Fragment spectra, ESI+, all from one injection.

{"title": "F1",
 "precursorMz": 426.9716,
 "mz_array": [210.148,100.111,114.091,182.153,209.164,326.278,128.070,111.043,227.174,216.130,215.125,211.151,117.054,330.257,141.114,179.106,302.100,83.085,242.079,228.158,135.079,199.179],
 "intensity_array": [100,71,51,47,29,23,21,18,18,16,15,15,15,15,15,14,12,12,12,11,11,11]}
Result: By mass alone: 135.079 C9H11O+, 128.070 C6H10NO2+, 117.054 C5H9O3+, 114.091 C6H12NO+, 111.043 C6H7O2+, 100.111 C6H14N+, 83.085 C6H11+. No formula scored well. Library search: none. It comes off at 369 s.

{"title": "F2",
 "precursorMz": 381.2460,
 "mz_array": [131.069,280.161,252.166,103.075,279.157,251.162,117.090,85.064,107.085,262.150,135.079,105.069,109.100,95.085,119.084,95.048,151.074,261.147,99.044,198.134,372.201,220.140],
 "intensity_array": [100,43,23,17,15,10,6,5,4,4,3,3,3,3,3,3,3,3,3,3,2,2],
 "ann": ["C6H11O3+","","","C5H11O2+","C16H23O4+","C15H23O3+","C6H13O2+","C5H9O+","C8H11+","","","","","","","","","","","","",""]}
Result: Ion formula probably C18H37O8+. Another ion of the same compound would help confirm this. Confidence 0.69. It comes off at 373 s.

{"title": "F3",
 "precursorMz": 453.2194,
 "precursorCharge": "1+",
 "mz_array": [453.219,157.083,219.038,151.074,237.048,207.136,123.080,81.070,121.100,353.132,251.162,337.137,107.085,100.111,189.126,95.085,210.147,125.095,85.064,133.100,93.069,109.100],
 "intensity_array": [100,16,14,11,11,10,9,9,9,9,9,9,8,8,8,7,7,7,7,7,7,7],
 "ann": ["C18H39NaO9P+ (precursor)","C6H14NaO3+","C6H13NaO5P+","C9H11O2+","C6H15NaO6P+","C13H19O2+","C8H11O+","C6H9+","C9H13+","","C15H23O3+","C12H27NaO7P+","C8H11+","","C13H17O+","C7H11+","","C8H13O+","C5H9O+","C10H13+","C7H9+","C8H13+"]}
Result: Likely formula C18H39O9P ([M+Na]+, ion C18H39NaO9P+). Class: Organic phosphoric acids and derivatives. Another ion of the same compound would help confirm this. Confidence 0.85. It comes off at 381 s.

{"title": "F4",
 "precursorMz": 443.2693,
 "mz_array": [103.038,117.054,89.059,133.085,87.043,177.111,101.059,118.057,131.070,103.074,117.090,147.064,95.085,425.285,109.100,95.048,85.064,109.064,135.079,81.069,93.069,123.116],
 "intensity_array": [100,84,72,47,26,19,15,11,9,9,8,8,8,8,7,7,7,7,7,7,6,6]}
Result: By mass alone: 147.064 C6H11O4+, 135.079 C9H11O+, 133.085 C6H13O3+, 131.070 C6H11O3+, 123.116 C9H15+, 117.090 C6H13O2+, 117.054 C5H9O3+, 109.100 C8H13+, 109.064 C7H9O+, 103.074 C5H11O2+, 103.038 C4H7O3+, 101.059 C5H9O2+, 95.085 C7H11+, 95.048 C6H7O+, 93.069 C7H9+, 89.059 C4H9O2+, 87.043 C4H7O2+, 85.064 C5H9O+, 81.069 C6H9+. No formula scored well. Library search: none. It comes off at 386 s.

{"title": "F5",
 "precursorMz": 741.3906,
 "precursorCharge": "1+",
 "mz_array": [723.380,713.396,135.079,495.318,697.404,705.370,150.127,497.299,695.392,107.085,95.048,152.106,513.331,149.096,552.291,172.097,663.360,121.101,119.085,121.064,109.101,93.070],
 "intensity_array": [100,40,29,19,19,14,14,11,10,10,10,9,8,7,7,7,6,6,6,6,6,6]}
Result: Precursor loses H2O to 723.380, CO to 713.396, 2 H2O to 705.370. By mass alone: 152.106 C9H14NO+, 150.127 C10H16N+, 135.079 C9H11O+, 121.064 C8H9O+, 119.085 C9H11+, 109.101 C8H13+, 107.085 C8H11+, 95.048 C6H7O+, 93.070 C7H9+. No formula scored well. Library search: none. It comes off at 398 s.

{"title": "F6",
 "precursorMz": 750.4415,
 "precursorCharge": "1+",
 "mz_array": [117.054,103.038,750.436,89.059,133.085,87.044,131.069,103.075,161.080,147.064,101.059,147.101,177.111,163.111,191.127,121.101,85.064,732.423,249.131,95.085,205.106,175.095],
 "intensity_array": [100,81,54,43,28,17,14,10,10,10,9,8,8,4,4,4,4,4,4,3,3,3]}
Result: By mass alone: 161.080 C7H13O4+, 147.101 C7H15O3+, 147.064 C6H11O4+, 133.085 C6H13O3+, 131.069 C6H11O3+, 117.054 C5H9O3+, 103.075 C5H11O2+, 103.038 C4H7O3+, 101.059 C5H9O2+, 89.059 C4H9O2+, 87.044 C4H7O2+. Tentative formulas, best first: C37H70NO10P2+ (score 0.31, explains 97%). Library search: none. It comes off at 400 s.

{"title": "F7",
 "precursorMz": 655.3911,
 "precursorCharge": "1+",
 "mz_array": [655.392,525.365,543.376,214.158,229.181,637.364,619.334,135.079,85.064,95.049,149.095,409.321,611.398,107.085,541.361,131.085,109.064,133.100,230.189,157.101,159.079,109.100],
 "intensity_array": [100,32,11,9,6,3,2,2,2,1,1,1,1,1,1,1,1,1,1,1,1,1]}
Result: By mass alone: 135.079 C9H11O+. Tentative formulas, best first: C37H55N2O8+ (score 0.28, explains 80%). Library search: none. It comes off at 410 s.

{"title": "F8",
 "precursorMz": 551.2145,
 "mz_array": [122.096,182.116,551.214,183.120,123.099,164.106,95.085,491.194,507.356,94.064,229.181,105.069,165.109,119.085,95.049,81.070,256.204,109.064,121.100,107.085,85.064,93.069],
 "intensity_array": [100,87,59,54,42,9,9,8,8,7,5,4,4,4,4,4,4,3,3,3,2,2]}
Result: By mass alone: 164.106 C10H14NO+, 122.096 C8H12N+, 95.085 C7H11+, 94.064 C6H8N+. No formula scored well. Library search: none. It comes off at 413 s.

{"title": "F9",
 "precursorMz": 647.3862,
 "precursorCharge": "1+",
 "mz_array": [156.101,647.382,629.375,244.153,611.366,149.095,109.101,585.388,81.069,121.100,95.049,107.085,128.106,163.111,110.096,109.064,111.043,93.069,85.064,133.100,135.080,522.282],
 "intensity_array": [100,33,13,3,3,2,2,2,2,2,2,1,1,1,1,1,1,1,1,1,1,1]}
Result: Precursor loses H2O to 629.375. Tentative formulas, best first: C35H55N2O9+ (score 0.62, explains 96%). If right, neutral C35H54N2O9, [M+H]+. If C35H55N2O9+: assigned ions: 629.375 C35H53N2O8+, 156.101 C8H14NO2+. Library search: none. It comes off at 416 s.

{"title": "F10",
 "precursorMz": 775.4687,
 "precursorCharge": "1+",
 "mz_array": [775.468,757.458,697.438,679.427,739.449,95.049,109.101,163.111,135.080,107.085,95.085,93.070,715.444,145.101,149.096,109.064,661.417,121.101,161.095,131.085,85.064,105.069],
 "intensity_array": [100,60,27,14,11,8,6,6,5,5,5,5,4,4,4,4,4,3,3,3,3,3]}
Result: Precursor loses H2O to 757.458, 2 H2O to 739.449. By mass alone: 149.096 C10H13O+, 109.101 C8H13+, 109.064 C7H9O+, 107.085 C8H11+, 105.069 C8H9+, 95.085 C7H11+, 95.049 C6H7O+, 93.070 C7H9+, 85.064 C5H9O+. No formula scored well. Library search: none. It comes off at 433 s.

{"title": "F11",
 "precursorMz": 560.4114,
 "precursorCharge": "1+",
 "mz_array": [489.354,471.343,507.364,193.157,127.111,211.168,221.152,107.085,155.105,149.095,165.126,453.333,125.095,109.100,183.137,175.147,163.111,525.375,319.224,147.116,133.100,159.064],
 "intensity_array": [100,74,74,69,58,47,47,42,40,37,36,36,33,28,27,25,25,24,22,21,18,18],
 "ann": ["C30H49O5+","C30H47O4+","C30H51O6+","C13H21O+","C8H15O+","C13H23O2+","C14H21O2+","C8H11+","C9H15O2+","C10H13O+","C11H17O+","","C8H13O+","C8H13+","C11H19O2+","C13H19+","C11H15O+","C30H53O7+","","C11H15+","C10H13+","C7H11O4+"]}
Result: Ion formula probably C30H58NO8+. The call may need more than this one scan. Confidence 0.58. It comes off at 453 s.

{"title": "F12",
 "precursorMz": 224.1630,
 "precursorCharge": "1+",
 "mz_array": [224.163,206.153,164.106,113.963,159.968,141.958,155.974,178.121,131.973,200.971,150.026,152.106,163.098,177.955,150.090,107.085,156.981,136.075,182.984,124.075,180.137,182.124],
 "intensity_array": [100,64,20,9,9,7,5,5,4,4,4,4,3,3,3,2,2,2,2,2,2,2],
 "ann": ["C13H22NO2+ (precursor)","C13H20NO+","C10H14NO+","","","","","C11H16NO+","","","","C9H14NO+","","","C9H12NO+","","","","","","",""]}
Result: Likely formula C13H21NO2 ([M+H]+, ion C13H22NO2+). Confidence 0.85. It comes off at 462 s.

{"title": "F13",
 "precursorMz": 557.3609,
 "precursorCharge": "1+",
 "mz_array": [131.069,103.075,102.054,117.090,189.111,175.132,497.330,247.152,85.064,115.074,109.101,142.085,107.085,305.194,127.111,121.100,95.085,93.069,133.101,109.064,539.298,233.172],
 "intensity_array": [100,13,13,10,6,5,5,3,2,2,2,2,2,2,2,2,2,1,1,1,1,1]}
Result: By mass alone: 131.069 C6H11O3+, 117.090 C6H13O2+, 103.075 C5H11O2+, 102.054 C4H8NO2+. No formula scored well. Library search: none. It comes off at 465 s.

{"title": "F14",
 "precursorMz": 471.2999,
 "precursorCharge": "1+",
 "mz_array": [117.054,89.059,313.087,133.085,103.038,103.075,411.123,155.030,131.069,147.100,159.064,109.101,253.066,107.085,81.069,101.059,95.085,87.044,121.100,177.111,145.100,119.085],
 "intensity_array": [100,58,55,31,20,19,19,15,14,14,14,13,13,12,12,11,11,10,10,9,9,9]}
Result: By mass alone: 159.064 C7H11O4+, 147.100 C7H15O3+, 145.100 C11H13+, 133.085 C6H13O3+, 131.069 C6H11O3+, 121.100 C9H13+, 119.085 C9H11+, 117.054 C5H9O3+, 109.101 C8H13+, 107.085 C8H11+, 103.075 C5H11O2+, 103.038 C4H7O3+, 101.059 C5H9O2+, 95.085 C7H11+, 89.059 C4H9O2+, 87.044 C4H7O2+, 81.069 C6H9+. No formula scored well. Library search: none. It comes off at 476 s.

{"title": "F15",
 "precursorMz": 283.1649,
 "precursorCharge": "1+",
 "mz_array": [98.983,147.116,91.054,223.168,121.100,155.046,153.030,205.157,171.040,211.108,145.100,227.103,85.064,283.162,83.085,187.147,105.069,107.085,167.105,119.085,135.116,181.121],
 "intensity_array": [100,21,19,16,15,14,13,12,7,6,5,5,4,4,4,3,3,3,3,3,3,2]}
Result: By mass alone: 147.116 C11H15+, 145.100 C11H13+, 121.100 C9H13+, 91.054 C7H7+. Tentative formulas, best first: C12H28O5P+ (score 0.32, explains 85%); C17H24NaO2+ (score 0.10, explains 100%). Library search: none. It comes off at 483 s.

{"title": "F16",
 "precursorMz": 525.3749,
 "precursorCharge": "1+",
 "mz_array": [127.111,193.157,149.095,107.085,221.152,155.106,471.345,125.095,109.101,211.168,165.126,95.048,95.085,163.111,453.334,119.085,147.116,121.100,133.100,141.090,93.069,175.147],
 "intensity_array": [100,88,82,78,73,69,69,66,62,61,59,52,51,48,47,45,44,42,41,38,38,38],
 "ann": ["C8H15O+","C13H21O+","C10H13O+","C8H11+","C14H21O2+","C9H15O2+","","C8H13O+","C8H13+","C13H23O2+","C11H17O+","C6H7O+","C7H11+","C11H15O+","C30H45O3+","C9H11+","C11H15+","C9H13+","C10H13+","C8H13O2+","C7H9+","C13H19+"]}
Result: Likely formula C30H52O7 ([M+H]+, ion C30H53O7+). Class: Prenol lipids. Confidence 0.83. It comes off at 487 s.

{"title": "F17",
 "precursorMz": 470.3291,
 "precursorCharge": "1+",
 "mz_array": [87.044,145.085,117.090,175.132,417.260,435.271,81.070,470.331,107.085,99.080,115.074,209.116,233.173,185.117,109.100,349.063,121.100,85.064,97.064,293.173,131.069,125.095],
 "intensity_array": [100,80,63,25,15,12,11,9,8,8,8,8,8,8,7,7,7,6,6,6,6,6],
 "ann": ["C4H7O2+","C7H13O3+","C6H13O2+","C9H19O3+","","","C6H9+","C22H48NO9+ (precursor)","C8H11+","C6H11O+","C6H11O2+","C12H17O3+","C12H25O4+","C10H17O3+","C8H13+","","C9H13+","C5H9O+","C6H9O+","","C6H11O3+","C8H13O+"]}
Result: Likely formula C22H44O9 ([M+NH4]+, ion C22H48NO9+). Confidence 0.88. It comes off at 491 s.

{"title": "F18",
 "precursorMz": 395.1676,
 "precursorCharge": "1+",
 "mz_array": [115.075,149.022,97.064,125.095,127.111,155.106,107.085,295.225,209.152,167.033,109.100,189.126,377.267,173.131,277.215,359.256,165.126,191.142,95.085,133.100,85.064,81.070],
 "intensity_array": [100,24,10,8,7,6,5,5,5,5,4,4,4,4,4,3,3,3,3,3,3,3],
 "ann": ["C6H11O2+","C8H5O3+","C6H9O+","C8H13O+","C8H15O+","C9H15O2+","C8H11+","","C13H21O2+","C8H7O4+","C8H13+","","","","","","","","","","",""]}
Result: Likely formula C20H26O8 ([M+H]+, ion C20H27O8+). Confidence 0.83. It comes off at 492 s.

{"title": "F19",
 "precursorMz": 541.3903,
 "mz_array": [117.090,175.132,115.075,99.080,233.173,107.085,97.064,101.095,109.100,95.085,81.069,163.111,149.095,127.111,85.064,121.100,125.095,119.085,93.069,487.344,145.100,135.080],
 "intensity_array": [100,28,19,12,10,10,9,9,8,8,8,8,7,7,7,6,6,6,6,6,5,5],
 "ann": ["C6H13O2+","C9H19O3+","C6H11O2+","C6H11O+","C12H25O4+","C8H11+","C6H9O+","C6H13O+","C8H13+","C7H11+","C6H9+","C11H15O+","C10H13O+","C8H15O+","C5H9O+","C9H13+","C8H13O+","C9H11+","C7H9+","","C11H13+","C9H11O+"]}
Result: [M+H]+ of C27H56O10, probably PPG (9), CC(O)COC(C)COC(C)COC(C)COC(C)COC(C)COC(C)COC(C)COC(C)CO. Class: Organooxygen compounds. Confidence 0.83. It comes off at 498 s.
Structure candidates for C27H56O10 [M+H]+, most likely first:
PPG (9), CC(O)COC(C)COC(C)COC(C)COC(C)COC(C)COC(C)COC(C)COC(C)CO: 83%
not listed: 17%

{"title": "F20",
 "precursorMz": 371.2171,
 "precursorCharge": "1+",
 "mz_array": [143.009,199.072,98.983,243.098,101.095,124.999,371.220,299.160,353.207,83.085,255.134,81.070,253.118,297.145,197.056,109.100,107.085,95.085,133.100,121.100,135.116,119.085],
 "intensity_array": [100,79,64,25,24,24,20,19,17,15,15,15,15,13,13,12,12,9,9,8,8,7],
 "ann": ["C2H8O5P+","C6H16O5P+","H4O4P+","C8H20O6P+","C6H13O+","C2H6O4P+","C16H36O7P+ (precursor)","C12H28O6P+","C16H34O6P+","C6H11+","C10H24O5P+","C6H9+","C10H22O5P+","C12H26O6P+","C6H14O5P+","C8H13+","C8H11+","C7H11+","C10H13+","C9H13+","C10H15+","C9H11+"]}
Result: Likely formula C16H35O7P ([M+H]+, ion C16H36O7P+). Class: Organic phosphoric acids and derivatives. Confidence 0.83. It comes off at 503 s.

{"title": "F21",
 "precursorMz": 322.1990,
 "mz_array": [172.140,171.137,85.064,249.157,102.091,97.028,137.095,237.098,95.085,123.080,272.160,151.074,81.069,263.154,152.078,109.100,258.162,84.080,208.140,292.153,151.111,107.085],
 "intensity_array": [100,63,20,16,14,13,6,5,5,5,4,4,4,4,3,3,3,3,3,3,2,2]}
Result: Ion formula probably C18H28NO4+. Much of the strong signal is not assigned to this ion. It comes off at 504 s.

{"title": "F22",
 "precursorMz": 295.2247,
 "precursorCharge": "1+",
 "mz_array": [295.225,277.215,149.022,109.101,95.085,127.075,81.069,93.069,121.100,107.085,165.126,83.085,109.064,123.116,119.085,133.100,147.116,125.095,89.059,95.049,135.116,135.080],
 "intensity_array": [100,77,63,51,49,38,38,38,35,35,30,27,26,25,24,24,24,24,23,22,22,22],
 "ann": ["C18H31O3+ (precursor)","C18H29O2+","","C8H13+","C7H11+","C7H11O2+","C6H9+","C7H9+","C9H13+","C8H11+","C11H17O+","C6H11+","C7H9O+","C9H15+","C9H11+","C10H13+","C11H15+","C8H13O+","","C6H7O+","C10H15+","C9H11O+"]}
Result: Likely formula C18H30O3 ([M+H]+, ion C18H31O3+). Confidence 0.84. It comes off at 515 s.

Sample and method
Source given for the study: environmental samples
Instrument: Q Exactive
Study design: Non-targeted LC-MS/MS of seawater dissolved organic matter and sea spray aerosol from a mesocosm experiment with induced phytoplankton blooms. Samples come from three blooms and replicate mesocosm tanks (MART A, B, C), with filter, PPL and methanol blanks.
Run details: bloom: 2; setting: BEAST 2018 mesocosm experiment; material: sea spray aerosol; time: time point B
Data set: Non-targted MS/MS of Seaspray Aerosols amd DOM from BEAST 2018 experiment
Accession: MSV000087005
